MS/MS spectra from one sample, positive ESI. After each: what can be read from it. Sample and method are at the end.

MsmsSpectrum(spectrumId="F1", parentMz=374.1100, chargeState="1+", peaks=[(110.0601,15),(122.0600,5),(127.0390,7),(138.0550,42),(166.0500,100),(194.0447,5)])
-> Likely DIMBOA + O-Hex, COc1ccc2c(c1)OC(OC1OC(CO)C(O)C(O)C1O)C(=O)N2O or a close isomer (C15H19NO10, [M+H]+). Estimated probability 0.72. Retention 0.8 min.
Peaks: 110.0601 = C6H8NO+; 122.0600 = C7H8NO+; 127.0390 = C6H7O3+; 138.0550 = C7H8NO2+; 166.0500 = C8H8NO3+; 194.0447 = C9H8NO4+
Possible structures for C15H19NO10 [M+H]+ (probability): DIMBOA + O-Hex, COc1ccc2c(c1)OC(OC1OC(CO)C(O)C(O)C1O)C(=O)N2O 72%; COc1ccc2c(c1)ON(O)C(=O)C2OC1OC(CO)C(O)C(O)C1O 7%; something else 21%

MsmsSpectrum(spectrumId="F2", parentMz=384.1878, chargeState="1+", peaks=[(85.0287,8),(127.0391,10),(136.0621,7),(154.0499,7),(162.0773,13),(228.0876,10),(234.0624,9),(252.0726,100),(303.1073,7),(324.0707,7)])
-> Best ion formula, uncertain: C15H30NO10+. A better scan would help confirm this. Estimated probability 0.80. Retention 0.8 min.
Peaks: 85.0287 = C4H5O2+; 127.0391 = C6H7O3+; 154.0499 = C7H8NO3+; 252.0726 = C8H14NO8+; 303.1073 = C13H19O8+ (loss of C2H11NO2)

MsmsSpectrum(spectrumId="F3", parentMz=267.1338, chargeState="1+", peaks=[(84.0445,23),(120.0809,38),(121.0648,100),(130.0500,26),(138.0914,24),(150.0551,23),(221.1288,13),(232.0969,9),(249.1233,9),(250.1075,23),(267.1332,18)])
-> Tentatively gamma-glutamyltyramine, NC(CCC(=O)NCCc1ccc(O)cc1)C(=O)O (C13H18N2O4, [M+H]+). Class: Carboxylic acids and derivatives. Estimated probability 0.69. Retention 0.8 min.
Peaks: 84.0445 = C4H6NO+; 120.0809 = C8H10N+; 121.0648 = C8H9O+; 130.0500 = C5H8NO3+; 138.0914 = C8H12NO+; 150.0551 = C8H8NO2+; 221.1288 = C12H17N2O2+ (loss of CH2O2); 232.0969 = C13H14NO3+ (loss of H2O + NH3); 249.1233 = C13H17N2O3+ (loss of H2O); 250.1075 = C13H16NO4+ (loss of NH3); 267.1332 = precursor
Possible structures for C13H18N2O4 [M+H]+ (probability): gamma-glutamyltyramine, NC(CCC(=O)NCCc1ccc(O)cc1)C(=O)O 69%; NC(=O)CCC(NCCc1ccc(O)cc1)C(=O)O 3%; something else 28%

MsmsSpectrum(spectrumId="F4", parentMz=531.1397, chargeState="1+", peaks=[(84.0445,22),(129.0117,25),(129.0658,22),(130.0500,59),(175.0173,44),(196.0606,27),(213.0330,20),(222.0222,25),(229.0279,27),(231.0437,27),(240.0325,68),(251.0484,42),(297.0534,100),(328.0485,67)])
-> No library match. Formula: undetermined. Fragments with one fitting formula: 130.0500 C5H8NO3+, 129.0658 C5H9N2O2+, 84.0445 C4H6NO+. Retention 0.8 min.

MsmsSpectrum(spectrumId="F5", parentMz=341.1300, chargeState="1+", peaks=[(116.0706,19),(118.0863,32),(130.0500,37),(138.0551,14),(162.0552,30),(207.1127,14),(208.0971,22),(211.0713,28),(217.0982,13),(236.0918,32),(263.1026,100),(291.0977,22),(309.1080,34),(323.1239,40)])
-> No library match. Formula: undetermined. Fragments with one fitting formula: 138.0551 C7H8NO2+, 130.0500 C5H8NO3+, 118.0863 C5H12NO2+, 116.0706 C5H10NO2+. Retention 0.8 min.

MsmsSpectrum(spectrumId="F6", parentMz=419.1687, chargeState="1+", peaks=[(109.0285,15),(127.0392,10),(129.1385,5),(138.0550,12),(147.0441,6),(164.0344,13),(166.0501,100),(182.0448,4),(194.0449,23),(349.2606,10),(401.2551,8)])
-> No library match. Formula: undetermined. Fragments with one fitting formula: 138.0550 C7H8NO2+, 127.0392 C6H7O3+, 109.0285 C6H5O2+. Retention 0.9 min.

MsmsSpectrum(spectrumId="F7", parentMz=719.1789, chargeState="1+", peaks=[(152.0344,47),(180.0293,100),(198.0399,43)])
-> Best ion formula, uncertain: C28H35N2O20+. Estimated probability 0.58. Retention 0.9 min.
Peaks: 152.0344 = C7H6NO3+; 180.0293 = C8H6NO4+; 198.0399 = C8H8NO5+
Possible structures for C14H17NO10 [2M+H]+ (probability): TRIBOA-glucoside, O=C1C(OC2OC(CO)C(O)C(O)C2O)Oc2cc(O)ccc2N1O 30%; something else 70%

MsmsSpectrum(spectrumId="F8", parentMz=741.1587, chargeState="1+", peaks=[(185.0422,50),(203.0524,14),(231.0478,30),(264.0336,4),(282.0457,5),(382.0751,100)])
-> Ion C28H34N2NaO20+, likely [2M+Na]+ of C14H17NO10; structure open. This ion alone may not settle the call. Estimated probability 0.83. Retention 0.9 min.
Peaks: 185.0422 = C6H10NaO5+; 203.0524 = C6H12NaO6+; 231.0478 = C7H12NaO7+; 264.0336 = C6H11NNaO9+; 282.0457 = C8H12NO10+

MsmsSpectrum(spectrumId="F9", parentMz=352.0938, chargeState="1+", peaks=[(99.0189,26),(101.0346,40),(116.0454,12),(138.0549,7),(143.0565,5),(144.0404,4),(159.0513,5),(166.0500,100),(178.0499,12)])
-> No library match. Formula: undetermined. Fragments with one fitting formula: 138.0549 C7H8NO2+, 101.0346 C3H5N2O2+, 99.0189 C3H3N2O2+. Retention 1.0 min.

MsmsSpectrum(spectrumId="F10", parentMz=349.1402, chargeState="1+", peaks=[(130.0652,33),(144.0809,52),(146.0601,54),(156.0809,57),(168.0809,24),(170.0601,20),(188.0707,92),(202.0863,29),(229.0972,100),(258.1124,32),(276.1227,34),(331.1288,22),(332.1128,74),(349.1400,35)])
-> Ion C17H21N2O6+, likely [M+H]+ of C17H20N2O6; structure open. Estimated probability 0.84. Retention 1.0 min.
Peaks: 130.0652 = C9H8N+; 144.0809 = C10H10N+; 146.0601 = C9H8NO+; 156.0809 = C11H10N+; 168.0809 = C12H10N+; 170.0601 = C11H8NO+; 188.0707 = C11H10NO2+; 202.0863 = C12H12NO2+; 229.0972 = C13H13N2O2+; 258.1124 = C15H16NO3+ (loss of C2H5NO3); 276.1227 = C15H18NO4+ (loss of C2H3NO2); 331.1288 = C17H19N2O5+ (loss of H2O); 332.1128 = C17H18NO6+ (loss of NH3); 349.1400 = precursor

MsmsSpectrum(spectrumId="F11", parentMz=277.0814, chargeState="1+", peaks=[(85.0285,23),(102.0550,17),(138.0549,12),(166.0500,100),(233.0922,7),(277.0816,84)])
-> Best ion formula, uncertain: C13H13N2O5+. This ion alone may not settle the call. Estimated probability 0.74. Retention 1.0 min.
Peaks: 85.0285 = C4H5O2+; 102.0550 = C4H8NO2+; 138.0549 = C7H8NO2+; 166.0500 = C8H8NO3+; 233.0922 = C12H13N2O3+ (loss of CO2); 277.0816 = precursor

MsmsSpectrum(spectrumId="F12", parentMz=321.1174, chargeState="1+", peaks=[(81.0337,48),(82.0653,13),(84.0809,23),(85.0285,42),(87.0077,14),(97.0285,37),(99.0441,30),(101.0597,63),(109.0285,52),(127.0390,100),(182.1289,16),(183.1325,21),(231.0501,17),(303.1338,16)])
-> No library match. Formula: undetermined. Fragments with one fitting formula: 127.0390 C6H7O3+, 109.0285 C6H5O2+, 101.0597 C5H9O2+, 99.0441 C5H7O2+, 97.0285 C5H5O2+, 87.0077 C3H3O3+, 85.0285 C4H5O2+, 84.0809 C5H10N+, 82.0653 C5H8N+, 81.0337 C5H5O+. Retention 1.0 min.

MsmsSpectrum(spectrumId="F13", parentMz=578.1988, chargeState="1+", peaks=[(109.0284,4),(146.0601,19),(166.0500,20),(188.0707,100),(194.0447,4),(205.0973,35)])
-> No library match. Tentative formulas, best first: C26H32N3O12+ (score 0.20, explains 100%). Retention 1.1 min.

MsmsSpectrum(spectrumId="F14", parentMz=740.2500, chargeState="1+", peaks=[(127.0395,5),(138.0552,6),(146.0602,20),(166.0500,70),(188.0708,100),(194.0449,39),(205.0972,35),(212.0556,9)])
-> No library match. Tentative formulas, best first: C25H47N3O20P+ (score 0.50, explains 100%). Fragments with one fitting formula: 138.0552 C7H8NO2+, 127.0395 C6H7O3+. Retention 1.1 min.

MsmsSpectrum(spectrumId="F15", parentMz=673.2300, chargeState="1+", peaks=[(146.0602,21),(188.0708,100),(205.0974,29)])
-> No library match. Tentative formulas, best first: C25H41N2O19+ (score 0.75, explains 100%). If C25H41N2O19+: assigned ions: 205.0974 C11H13N2O2+, 188.0708 C11H10NO2+, 146.0602 C9H8NO+. Retention 1.1 min.

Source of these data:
Organism or sample type: Zea mays, Bacillus subtilis
Mass spectrometer: Q-Exactive
Preparation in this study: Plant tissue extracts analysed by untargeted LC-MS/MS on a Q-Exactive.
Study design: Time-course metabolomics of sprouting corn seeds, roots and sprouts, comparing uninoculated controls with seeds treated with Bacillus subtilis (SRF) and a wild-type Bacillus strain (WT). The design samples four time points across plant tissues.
Time: time point T4
Material: sprout
Data set: Corn Time Laps II
